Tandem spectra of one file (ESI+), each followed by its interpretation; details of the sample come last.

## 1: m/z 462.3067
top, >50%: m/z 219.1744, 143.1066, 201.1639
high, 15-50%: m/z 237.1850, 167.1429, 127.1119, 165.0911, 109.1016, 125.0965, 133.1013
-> Ion C23H44NO8+, likely [M+NH4]+ of C23H40O8; structure open. tR 5.1 min.
Fragment ions: 109.1016 C8H13+ | 125.0965 C8H13O+ | 127.1119 C8H15O+ | 133.1013 C10H13+ | 143.1066 C8H15O2+ | 165.0911 C10H13O2+ | 167.1429 C11H19O+ | 201.1639 C15H21+ | 219.1744 C15H23O+ | 237.1850 C15H25O2+

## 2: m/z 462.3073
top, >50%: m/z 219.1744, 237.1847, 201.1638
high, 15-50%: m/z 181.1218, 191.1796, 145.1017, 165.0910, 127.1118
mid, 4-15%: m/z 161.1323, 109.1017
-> Ion C23H44NO8+, likely [M+NH4]+ of C23H40O8; structure open. tR 5.3 min.
Fragment ions: 109.1017 C8H13+ | 127.1118 C8H15O+ | 145.1017 C11H13+ | 161.1323 C12H17+ | 165.0910 C10H13O2+ | 181.1218 C11H17O2+ | 191.1796 C14H23+ | 201.1638 C15H21+ | 219.1744 C15H23O+ | 237.1847 C15H25O2+

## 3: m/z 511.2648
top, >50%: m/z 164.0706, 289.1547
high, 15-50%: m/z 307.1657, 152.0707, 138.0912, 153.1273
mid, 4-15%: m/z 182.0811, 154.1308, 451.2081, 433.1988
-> Ion formula probably C25H39N2O9+. tR 4.8 min.
Fragment ions: 138.0912 C8H12NO+ | 152.0707 C8H10NO2+ | 153.1273 C10H17O+ | 164.0706 C9H10NO2+ | 182.0811 C9H12NO3+ | 289.1547 C16H21N2O3+ | 307.1657 C16H23N2O4+ | 433.1988 C22H29N2O7+ loss of C3H10O2 | 451.2081 C22H31N2O8+ loss of C3H8O

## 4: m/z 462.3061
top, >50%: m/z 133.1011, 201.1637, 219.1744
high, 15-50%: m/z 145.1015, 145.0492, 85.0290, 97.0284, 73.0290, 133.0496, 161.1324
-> Ion C23H44NO8+, likely [M+NH4]+ of C23H40O8; structure open. tR 4.9 min.
Fragment ions: 73.0290 C3H5O2+ | 85.0290 C4H5O2+ | 97.0284 C5H5O2+ | 133.0496 C5H9O4+ | 133.1011 C10H13+ | 145.0492 C6H9O4+ | 145.1015 C11H13+ | 161.1324 C12H17+ | 201.1637 C15H21+ | 219.1744 C15H23O+

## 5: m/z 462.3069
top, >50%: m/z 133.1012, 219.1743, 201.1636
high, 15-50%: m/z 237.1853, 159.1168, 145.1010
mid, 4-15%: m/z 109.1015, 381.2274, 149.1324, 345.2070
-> Ion C23H44NO8+, likely [M+NH4]+ of C23H40O8; structure open. tR 5.0 min.
Fragment ions: 109.1015 C8H13+ | 133.1012 C10H13+ | 145.1010 C11H13+ | 149.1324 C11H17+ | 159.1168 C12H15+ | 201.1636 C15H21+ | 219.1743 C15H23O+ | 237.1853 C15H25O2+ | 345.2070 C21H29O4+ | 381.2274 C21H33O6+ loss of C2H11NO2

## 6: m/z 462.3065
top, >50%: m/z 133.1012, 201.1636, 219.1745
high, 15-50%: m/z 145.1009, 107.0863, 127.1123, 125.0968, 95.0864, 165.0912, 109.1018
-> Ion C23H44NO8+, likely [M+NH4]+ of C23H40O8; structure open. tR 4.9 min.
Fragment ions: 95.0864 C7H11+ | 107.0863 C8H11+ | 109.1018 C8H13+ | 125.0968 C8H13O+ | 127.1123 C8H15O+ | 133.1012 C10H13+ | 145.1009 C11H13+ | 165.0912 C10H13O2+ | 201.1636 C15H21+ | 219.1745 C15H23O+

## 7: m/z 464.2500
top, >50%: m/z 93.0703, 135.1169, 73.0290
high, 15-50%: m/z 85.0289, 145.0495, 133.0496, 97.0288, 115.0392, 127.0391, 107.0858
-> Tentatively CC1(C)C2C=C(COC3OC(COC4OCC(O)(CO)C4O)C(O)C(O)C3O)CC1C2 or a related isomer (C21H34O10, [M+NH4]+). tR 4.9 min.
Possible structures for C21H34O10 [M+NH4]+ (probability): CC1(C)C2CC=C(COC3OC(COC4OCC(O)(CO)C4O)C(O)C(O)C3O)C1C2: 0.07 | CC1(C)C2CC=C(COC3OC(COC4OC(CO)C(O)C4O)C(O)C(O)C3O)C1C2: 0.06 | CC1(C)C2C=C(COC3OC(COC4OCC(O)(CO)C4O)C(O)C(O)C3O)CC1C2: 0.06 | CC1(C)C2CC=C(COC3OC(COC4OCC(O)C(O)C4O)C(O)C(O)C3O)C1C2: 0.05 | not listed: 0.76
Fragment ions: 73.0290 C3H5O2+ | 85.0289 C4H5O2+ | 93.0703 C7H9+ | 97.0288 C5H5O2+ | 107.0858 C8H11+ | 115.0392 C5H7O3+ | 127.0391 C6H7O3+ | 133.0496 C5H9O4+ | 135.1169 C10H15+ | 145.0495 C6H9O4+

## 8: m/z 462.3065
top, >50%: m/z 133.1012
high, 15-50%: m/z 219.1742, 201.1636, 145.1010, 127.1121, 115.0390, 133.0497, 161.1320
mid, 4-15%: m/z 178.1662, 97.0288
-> Ion C23H44NO8+, likely [M+NH4]+ of C23H40O8; structure open. tR 5.0 min.
Fragment ions: 97.0288 C5H5O2+ | 115.0390 C5H7O3+ | 127.1121 C8H15O+ | 133.0497 C5H9O4+ | 133.1012 C10H13+ | 145.1010 C11H13+ | 161.1320 C12H17+ | 201.1636 C15H21+ | 219.1742 C15H23O+

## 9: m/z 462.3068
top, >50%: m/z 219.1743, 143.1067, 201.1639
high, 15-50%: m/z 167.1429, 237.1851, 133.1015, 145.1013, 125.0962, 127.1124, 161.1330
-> Ion C23H44NO8+, likely [M+NH4]+ of C23H40O8; structure open. tR 5.1 min.
Fragment ions: 125.0962 C8H13O+ | 127.1124 C8H15O+ | 133.1015 C10H13+ | 143.1067 C8H15O2+ | 145.1013 C11H13+ | 161.1330 C12H17+ | 167.1429 C11H19O+ | 201.1639 C15H21+ | 219.1743 C15H23O+ | 237.1851 C15H25O2+

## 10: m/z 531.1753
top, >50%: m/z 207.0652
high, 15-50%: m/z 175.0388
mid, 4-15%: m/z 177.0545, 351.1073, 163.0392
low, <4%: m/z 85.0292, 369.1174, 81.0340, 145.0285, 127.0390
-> Ranked ion formulas (unconfirmed): C25H33NaO9P+ 0.27. tR 5.3 min.

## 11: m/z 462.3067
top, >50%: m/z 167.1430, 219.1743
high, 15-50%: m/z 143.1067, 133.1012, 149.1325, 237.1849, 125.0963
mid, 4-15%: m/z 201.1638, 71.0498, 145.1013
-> Ion C23H44NO8+, likely [M+NH4]+ of C23H40O8; structure open. tR 5.1 min.
Fragment ions: 71.0498 C4H7O+ | 125.0963 C8H13O+ | 133.1012 C10H13+ | 143.1067 C8H15O2+ | 145.1013 C11H13+ | 149.1325 C11H17+ | 167.1430 C11H19O+ | 201.1638 C15H21+ | 219.1743 C15H23O+ | 237.1849 C15H25O2+

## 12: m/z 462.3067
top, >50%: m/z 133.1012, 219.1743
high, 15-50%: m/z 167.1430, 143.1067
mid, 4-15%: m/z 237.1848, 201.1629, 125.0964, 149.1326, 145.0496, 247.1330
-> Ion formula probably C23H44NO8+. tR 5.1 min.
Fragment ions: 125.0964 C8H13O+ | 133.1012 C10H13+ | 143.1067 C8H15O2+ | 145.0496 C6H9O4+ | 149.1326 C11H17+ | 167.1430 C11H19O+ | 219.1743 C15H23O+ | 237.1848 C15H25O2+ | 247.1330 C15H19O3+

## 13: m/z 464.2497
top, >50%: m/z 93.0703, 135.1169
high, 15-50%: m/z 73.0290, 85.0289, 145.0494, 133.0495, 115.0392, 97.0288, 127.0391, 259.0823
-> Tentatively CC1(C)C2C=C(COC3OC(COC4OCC(O)(CO)C4O)C(O)C(O)C3O)CC1C2 or a related isomer (C21H34O10, [M+NH4]+). tR 5.0 min.
Possible structures for C21H34O10 [M+NH4]+ (probability): CC1(C)C2CC=C(COC3OC(COC4OCC(O)(CO)C4O)C(O)C(O)C3O)C1C2: 0.07 | CC1(C)C2CC=C(COC3OC(COC4OC(CO)C(O)C4O)C(O)C(O)C3O)C1C2: 0.06 | CC1(C)C2C=C(COC3OC(COC4OCC(O)(CO)C4O)C(O)C(O)C3O)CC1C2: 0.06 | CC1(C)C2CC=C(COC3OC(COC4OCC(O)C(O)C4O)C(O)C(O)C3O)C1C2: 0.05 | not listed: 0.76
Fragment ions: 73.0290 C3H5O2+ | 85.0289 C4H5O2+ | 93.0703 C7H9+ | 97.0288 C5H5O2+ | 115.0392 C5H7O3+ | 127.0391 C6H7O3+ | 133.0495 C5H9O4+ | 135.1169 C10H15+ | 145.0494 C6H9O4+ | 259.0823 C11H15O7+

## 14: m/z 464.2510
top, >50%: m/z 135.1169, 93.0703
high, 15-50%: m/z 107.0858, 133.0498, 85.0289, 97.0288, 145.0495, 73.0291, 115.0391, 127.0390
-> Tentatively CC1(C)C2C=C(COC3OC(COC4OCC(O)(CO)C4O)C(O)C(O)C3O)CC1C2 or a related isomer (C21H34O10, [M+NH4]+). tR 5.2 min.
Possible structures for C21H34O10 [M+NH4]+ (probability): CC1(C)C2CC=C(COC3OC(COC4OCC(O)(CO)C4O)C(O)C(O)C3O)C1C2: 0.07 | CC1(C)C2CC=C(COC3OC(COC4OC(CO)C(O)C4O)C(O)C(O)C3O)C1C2: 0.06 | CC1(C)C2C=C(COC3OC(COC4OCC(O)(CO)C4O)C(O)C(O)C3O)CC1C2: 0.06 | CC1(C)C2CC=C(COC3OC(COC4OCC(O)C(O)C4O)C(O)C(O)C3O)C1C2: 0.05 | not listed: 0.76
Fragment ions: 73.0291 C3H5O2+ | 85.0289 C4H5O2+ | 93.0703 C7H9+ | 97.0288 C5H5O2+ | 107.0858 C8H11+ | 115.0391 C5H7O3+ | 127.0390 C6H7O3+ | 133.0498 C5H9O4+ | 135.1169 C10H15+ | 145.0495 C6H9O4+

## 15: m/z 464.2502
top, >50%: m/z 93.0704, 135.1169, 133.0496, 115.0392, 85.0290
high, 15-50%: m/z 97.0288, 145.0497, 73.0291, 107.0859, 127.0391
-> Tentatively CC1(C)C2C=C(COC3OC(COC4OCC(O)(CO)C4O)C(O)C(O)C3O)CC1C2 or a related isomer (C21H34O10, [M+NH4]+). tR 5.3 min.
Possible structures for C21H34O10 [M+NH4]+ (probability): CC1(C)C2CC=C(COC3OC(COC4OCC(O)(CO)C4O)C(O)C(O)C3O)C1C2: 0.07 | CC1(C)C2CC=C(COC3OC(COC4OC(CO)C(O)C4O)C(O)C(O)C3O)C1C2: 0.06 | CC1(C)C2C=C(COC3OC(COC4OCC(O)(CO)C4O)C(O)C(O)C3O)CC1C2: 0.06 | CC1(C)C2CC=C(COC3OC(COC4OCC(O)C(O)C4O)C(O)C(O)C3O)C1C2: 0.05 | not listed: 0.76
Fragment ions: 73.0291 C3H5O2+ | 85.0290 C4H5O2+ | 93.0704 C7H9+ | 97.0288 C5H5O2+ | 107.0859 C8H11+ | 115.0392 C5H7O3+ | 127.0391 C6H7O3+ | 133.0496 C5H9O4+ | 135.1169 C10H15+ | 145.0497 C6H9O4+

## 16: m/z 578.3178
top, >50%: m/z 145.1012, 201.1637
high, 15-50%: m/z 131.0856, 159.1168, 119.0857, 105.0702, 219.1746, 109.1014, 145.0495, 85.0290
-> Ion C27H48NO12+, likely [M+NH4]+ of C27H44O12; structure open. tR 5.1 min.
Fragment ions: 85.0290 C4H5O2+ | 105.0702 C8H9+ | 109.1014 C8H13+ | 119.0857 C9H11+ | 131.0856 C10H11+ | 145.0495 C6H9O4+ | 145.1012 C11H13+ | 159.1168 C12H15+ | 201.1637 C15H21+ | 219.1746 C15H23O+

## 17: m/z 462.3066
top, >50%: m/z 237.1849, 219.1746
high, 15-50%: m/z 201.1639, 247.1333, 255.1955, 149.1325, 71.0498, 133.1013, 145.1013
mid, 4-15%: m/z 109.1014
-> Ion C23H44NO8+, likely [M+NH4]+ of C23H40O8; structure open. A better scan would help confirm this. tR 5.0 min.
Fragment ions: 71.0498 C4H7O+ | 109.1014 C8H13+ | 133.1013 C10H13+ | 145.1013 C11H13+ | 149.1325 C11H17+ | 201.1639 C15H21+ | 219.1746 C15H23O+ | 237.1849 C15H25O2+ | 247.1333 C15H19O3+ | 255.1955 C15H27O3+

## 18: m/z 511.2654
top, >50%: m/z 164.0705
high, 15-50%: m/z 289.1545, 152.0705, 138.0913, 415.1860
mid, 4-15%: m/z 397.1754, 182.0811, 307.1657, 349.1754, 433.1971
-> Ion formula probably C25H39N2O9+. tR 5.0 min.
Fragment ions: 138.0913 C8H12NO+ | 152.0705 C8H10NO2+ | 164.0705 C9H10NO2+ | 182.0811 C9H12NO3+ | 289.1545 C16H21N2O3+ | 307.1657 C16H23N2O4+ | 349.1754 C18H25N2O5+ | 397.1754 C22H25N2O5+ | 415.1860 C22H27N2O6+ loss of C3H12O3 | 433.1971 C22H29N2O7+ loss of C3H10O2

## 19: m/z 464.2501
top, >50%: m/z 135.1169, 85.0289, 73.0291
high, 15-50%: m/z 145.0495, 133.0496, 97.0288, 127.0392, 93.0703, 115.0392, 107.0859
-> Tentatively CC1(C)C2C=C(COC3OC(COC4OCC(O)(CO)C4O)C(O)C(O)C3O)CC1C2 or a related isomer (C21H34O10, [M+NH4]+). tR 5.2 min.
Possible structures for C21H34O10 [M+NH4]+ (probability): CC1(C)C2CC=C(COC3OC(COC4OCC(O)(CO)C4O)C(O)C(O)C3O)C1C2: 0.07 | CC1(C)C2CC=C(COC3OC(COC4OC(CO)C(O)C4O)C(O)C(O)C3O)C1C2: 0.06 | CC1(C)C2C=C(COC3OC(COC4OCC(O)(CO)C4O)C(O)C(O)C3O)CC1C2: 0.06 | CC1(C)C2CC=C(COC3OC(COC4OCC(O)C(O)C4O)C(O)C(O)C3O)C1C2: 0.05 | not listed: 0.76
Fragment ions: 73.0291 C3H5O2+ | 85.0289 C4H5O2+ | 93.0703 C7H9+ | 97.0288 C5H5O2+ | 107.0859 C8H11+ | 115.0392 C5H7O3+ | 127.0392 C6H7O3+ | 133.0496 C5H9O4+ | 135.1169 C10H15+ | 145.0495 C6H9O4+

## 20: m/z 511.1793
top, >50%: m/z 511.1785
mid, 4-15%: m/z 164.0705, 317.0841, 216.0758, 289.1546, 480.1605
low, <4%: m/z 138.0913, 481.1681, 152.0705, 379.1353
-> Ion C22H32NaO12+, likely [M+Na]+ of C22H32O12; structure open. A better scan would help confirm this. tR 4.9 min.
Fragment ions: 216.0758 C11H13NaO3+• | 317.0841 C11H18NaO9+ | 379.1353 C17H24NaO8+ | 480.1605 C21H29NaO11+• | 481.1681 C21H30NaO11+ loss of CH2O | 511.1785 C22H32NaO12+ precursor

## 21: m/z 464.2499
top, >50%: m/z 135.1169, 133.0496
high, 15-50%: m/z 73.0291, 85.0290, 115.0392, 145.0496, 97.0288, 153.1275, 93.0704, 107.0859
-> Tentatively CC1(C)C2C=C(COC3OC(COC4OCC(O)(CO)C4O)C(O)C(O)C3O)CC1C2 or a related isomer (C21H34O10, [M+NH4]+). tR 5.1 min.
Possible structures for C21H34O10 [M+NH4]+ (probability): CC1(C)C2CC=C(COC3OC(COC4OCC(O)(CO)C4O)C(O)C(O)C3O)C1C2: 0.07 | CC1(C)C2CC=C(COC3OC(COC4OC(CO)C(O)C4O)C(O)C(O)C3O)C1C2: 0.06 | CC1(C)C2C=C(COC3OC(COC4OCC(O)(CO)C4O)C(O)C(O)C3O)CC1C2: 0.06 | CC1(C)C2CC=C(COC3OC(COC4OCC(O)C(O)C4O)C(O)C(O)C3O)C1C2: 0.05 | not listed: 0.76
Fragment ions: 73.0291 C3H5O2+ | 85.0290 C4H5O2+ | 93.0704 C7H9+ | 97.0288 C5H5O2+ | 107.0859 C8H11+ | 115.0392 C5H7O3+ | 133.0496 C5H9O4+ | 135.1169 C10H15+ | 145.0496 C6H9O4+ | 153.1275 C10H17O+

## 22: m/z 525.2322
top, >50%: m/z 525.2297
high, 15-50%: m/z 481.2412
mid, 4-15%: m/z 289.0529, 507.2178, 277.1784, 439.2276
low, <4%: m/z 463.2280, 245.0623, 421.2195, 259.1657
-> Ion C24H38NaO11+, likely [M+Na]+ of C24H38O11; structure open. A better scan would help confirm this. tR 5.4 min.
Fragment ions: 245.0623 C8H14NaO7+ | 277.1784 C15H26NaO3+ | 289.0529 C9H14NaO9+ | 421.2195 C21H34NaO7+ | 481.2412 C23H38NaO9+ loss of CO2 | 525.2297 C24H38NaO11+ precursor

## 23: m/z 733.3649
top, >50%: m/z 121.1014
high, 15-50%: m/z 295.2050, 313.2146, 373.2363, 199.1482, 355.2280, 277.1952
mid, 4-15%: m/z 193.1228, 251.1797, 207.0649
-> By mass alone: 121.1014 C9H13+. tR 4.9 min.

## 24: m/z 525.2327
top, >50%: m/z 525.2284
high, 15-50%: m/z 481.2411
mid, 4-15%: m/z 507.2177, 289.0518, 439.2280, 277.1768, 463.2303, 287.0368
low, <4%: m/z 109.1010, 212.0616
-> Ion C24H38NaO11+, likely [M+Na]+ of C24H38O11; structure open. tR 5.3 min.
Fragment ions: 109.1010 C8H13+ | 277.1768 C15H26NaO3+ | 287.0368 C9H12NaO9+ | 289.0518 C9H14NaO9+ | 463.2303 C23H36NaO8+ loss of CH2O3 | 481.2411 C23H38NaO9+ loss of CO2 | 525.2284 C24H38NaO11+ precursor

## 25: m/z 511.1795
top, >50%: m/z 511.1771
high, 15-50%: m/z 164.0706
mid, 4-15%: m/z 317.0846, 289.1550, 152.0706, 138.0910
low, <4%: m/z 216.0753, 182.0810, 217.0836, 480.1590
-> Composition C22H32NaO12+; not identified further. A better scan would help confirm this. tR 4.9 min.

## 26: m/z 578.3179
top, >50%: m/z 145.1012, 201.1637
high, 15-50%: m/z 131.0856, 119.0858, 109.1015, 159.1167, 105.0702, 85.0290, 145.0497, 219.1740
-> Ion C27H48NO12+, likely [M+NH4]+ of C27H44O12; structure open. tR 5.2 min.
Fragment ions: 85.0290 C4H5O2+ | 105.0702 C8H9+ | 109.1015 C8H13+ | 119.0858 C9H11+ | 131.0856 C10H11+ | 145.0497 C6H9O4+ | 145.1012 C11H13+ | 159.1167 C12H15+ | 201.1637 C15H21+ | 219.1740 C15H23O+

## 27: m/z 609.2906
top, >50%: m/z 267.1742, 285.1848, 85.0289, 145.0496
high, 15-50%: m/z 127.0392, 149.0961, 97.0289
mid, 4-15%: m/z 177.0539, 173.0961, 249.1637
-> Ion C31H45O12+, likely [M+H]+ of C31H44O12; structure open. tR 4.9 min.
Fragment ions: 85.0289 C4H5O2+ | 97.0289 C5H5O2+ | 127.0392 C6H7O3+ | 145.0496 C6H9O4+ | 149.0961 C10H13O+ | 173.0961 C12H13O+ | 177.0539 C10H9O3+ | 249.1637 C19H21+ | 267.1742 C19H23O+ | 285.1848 C19H25O2+

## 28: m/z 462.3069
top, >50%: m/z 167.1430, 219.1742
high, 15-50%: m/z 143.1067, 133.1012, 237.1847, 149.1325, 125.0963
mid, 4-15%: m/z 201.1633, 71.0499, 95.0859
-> Ion C23H44NO8+, likely [M+NH4]+ of C23H40O8; structure open. tR 5.2 min.
Fragment ions: 71.0499 C4H7O+ | 95.0859 C7H11+ | 125.0963 C8H13O+ | 133.1012 C10H13+ | 143.1067 C8H15O2+ | 149.1325 C11H17+ | 167.1430 C11H19O+ | 201.1633 C15H21+ | 219.1742 C15H23O+ | 237.1847 C15H25O2+

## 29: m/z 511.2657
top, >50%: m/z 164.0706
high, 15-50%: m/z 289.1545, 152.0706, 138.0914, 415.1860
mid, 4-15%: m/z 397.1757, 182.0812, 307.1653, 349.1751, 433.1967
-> Ion formula probably C25H39N2O9+. tR 5.0 min.
Fragment ions: 138.0914 C8H12NO+ | 152.0706 C8H10NO2+ | 164.0706 C9H10NO2+ | 182.0812 C9H12NO3+ | 289.1545 C16H21N2O3+ | 307.1653 C16H23N2O4+ | 349.1751 C18H25N2O5+ | 397.1757 C22H25N2O5+ | 415.1860 C22H27N2O6+ loss of C3H12O3 | 433.1967 C22H29N2O7+ loss of C3H10O2

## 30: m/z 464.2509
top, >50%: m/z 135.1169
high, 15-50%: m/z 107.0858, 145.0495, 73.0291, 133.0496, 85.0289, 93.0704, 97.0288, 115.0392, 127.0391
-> Tentatively CC1(C)C2C=C(COC3OC(COC4OCC(O)(CO)C4O)C(O)C(O)C3O)CC1C2 or a related isomer (C21H34O10, [M+NH4]+). Likely class: Prenol lipids. tR 5.2 min.
Possible structures for C21H34O10 [M+NH4]+ (probability): CC1(C)C2CC=C(COC3OC(COC4OCC(O)(CO)C4O)C(O)C(O)C3O)C1C2: 0.07 | CC1(C)C2CC=C(COC3OC(COC4OC(CO)C(O)C4O)C(O)C(O)C3O)C1C2: 0.06 | CC1(C)C2C=C(COC3OC(COC4OCC(O)(CO)C4O)C(O)C(O)C3O)CC1C2: 0.06 | CC1(C)C2CC=C(COC3OC(COC4OCC(O)C(O)C4O)C(O)C(O)C3O)C1C2: 0.05 | not listed: 0.76
Fragment ions: 73.0291 C3H5O2+ | 85.0289 C4H5O2+ | 93.0704 C7H9+ | 97.0288 C5H5O2+ | 107.0858 C8H11+ | 115.0392 C5H7O3+ | 127.0391 C6H7O3+ | 133.0496 C5H9O4+ | 135.1169 C10H15+ | 145.0495 C6H9O4+

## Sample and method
Species: Dischidia
MS platform: Orbitrap Fusion
Setting: botanical garden, adult live plants
Material: leaf
Data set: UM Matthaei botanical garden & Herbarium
Keywords: Plant peptides
